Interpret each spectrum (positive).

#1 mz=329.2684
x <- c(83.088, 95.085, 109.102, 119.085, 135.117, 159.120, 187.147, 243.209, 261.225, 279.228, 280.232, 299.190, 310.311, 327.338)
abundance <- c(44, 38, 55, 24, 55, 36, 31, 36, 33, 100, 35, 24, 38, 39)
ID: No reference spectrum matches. Formula: undetermined. Small ions: 119.085 C9H11+, 109.102 C8H13+, 95.085 C7H11+. RT 7.0 min.

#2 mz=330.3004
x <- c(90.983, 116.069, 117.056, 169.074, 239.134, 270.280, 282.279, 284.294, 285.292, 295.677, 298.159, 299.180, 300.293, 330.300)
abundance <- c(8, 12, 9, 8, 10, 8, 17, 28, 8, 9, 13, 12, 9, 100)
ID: Ion formula C19H40NO3+; adduct and structure open. RT 6.9 min.

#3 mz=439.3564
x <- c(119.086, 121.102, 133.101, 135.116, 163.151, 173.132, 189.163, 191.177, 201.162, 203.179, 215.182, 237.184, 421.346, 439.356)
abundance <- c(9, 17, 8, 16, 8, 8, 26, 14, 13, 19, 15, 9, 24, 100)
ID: Ion formula C30H47O2+; adduct and structure open. RT 7.0 min.

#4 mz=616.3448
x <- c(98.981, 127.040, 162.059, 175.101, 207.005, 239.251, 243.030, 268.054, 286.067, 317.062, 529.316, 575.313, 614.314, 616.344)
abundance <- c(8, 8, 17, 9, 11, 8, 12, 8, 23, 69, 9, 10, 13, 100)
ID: Likely formula C27H54NO12P ([M+H]+, ion C27H55NO12P+). Likely class: Glycerophospholipids. A better scan would help confirm this. (p = 0.76). RT 7.0 min.
Ranked candidates for C27H54NO12P [M+H]+: 28% CCCCCCCCCCCCCCCC(=O)OCC(O)COP(=O)(O)OCCNCC1(O)OCC(O)C(O)C1O; 9% CCCCCCCCCCCCCCCC(=O)OC(CO)COP(=O)(O)OCCNCC1(O)OCC(O)C(O)C1O; 63% none of these
Peak formulas, by exact mass: 616.344 C27H55NO12P+ (precursor); 529.316 C24H50O10P+ loss of C3H5NO2; 317.062 C9H18O10P+; 243.030 C13H7O5+; 207.005 C6H8O6P+; 127.040 C6H7O3+

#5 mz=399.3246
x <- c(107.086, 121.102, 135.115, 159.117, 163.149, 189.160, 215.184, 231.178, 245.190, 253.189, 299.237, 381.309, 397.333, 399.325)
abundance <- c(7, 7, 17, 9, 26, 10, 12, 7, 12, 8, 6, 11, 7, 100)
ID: Tentative composition C27H43O2+. RT 7.0 min.

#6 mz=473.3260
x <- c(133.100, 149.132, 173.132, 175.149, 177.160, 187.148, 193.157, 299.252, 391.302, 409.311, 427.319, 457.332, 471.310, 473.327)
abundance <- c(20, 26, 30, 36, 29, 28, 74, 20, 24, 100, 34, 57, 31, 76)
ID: Tentative composition C29H45O5+. A better scan would help confirm this. RT 6.9 min.

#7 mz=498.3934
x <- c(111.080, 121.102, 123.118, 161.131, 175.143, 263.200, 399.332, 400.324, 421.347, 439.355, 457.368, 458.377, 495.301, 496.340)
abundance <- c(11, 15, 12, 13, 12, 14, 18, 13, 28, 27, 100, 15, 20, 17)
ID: Tentative composition C32H52NO3+. (p = 0.83). RT 7.0 min.
Ranked candidates for C32H51NO3 [M+H]+: 15% C=C(C)C1CCC2(C=NO)CCC3(C)C(CCC4C5(C)CCC(OC(C)=O)C(C)(C)C5CCC43C)C12; 7% C=C(C)C1CCC2(C(=O)N(C)OC)CCC3(C)C(CCC4C5(C)CCC(=O)C(C)(C)C5CCC43C)C12; 78% none of these
Peak formulas, by exact mass: 458.377 C30H50O3+•; 457.368 C30H49O3+ loss of C2H3N; 421.347 C30H45O+ loss of C2H7NO2; 263.200 C17H27O2+; 121.102 C9H13+; 111.080 C7H11O+

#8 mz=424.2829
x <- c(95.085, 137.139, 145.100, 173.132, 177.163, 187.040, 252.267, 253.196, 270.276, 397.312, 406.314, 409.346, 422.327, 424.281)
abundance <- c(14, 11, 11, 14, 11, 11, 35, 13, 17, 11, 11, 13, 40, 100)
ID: Tentative composition C20H43NO6P+. A better scan would help confirm this. RT 7.0 min.

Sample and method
Source: Mus musculus
Instrument: maXis
Study design: Untargeted metabolomics of mouse tissues (feces, cecum, small and fetal intestine, placenta, brain) in a murine model of autism. Dams were given Streptococcus or saline, and PIC or saline control treatments, and offspring and maternal samples were profiled.
Treatment: Streptococcus with saline
Material: cecum
Title: CalTech murine model autism study
MassIVE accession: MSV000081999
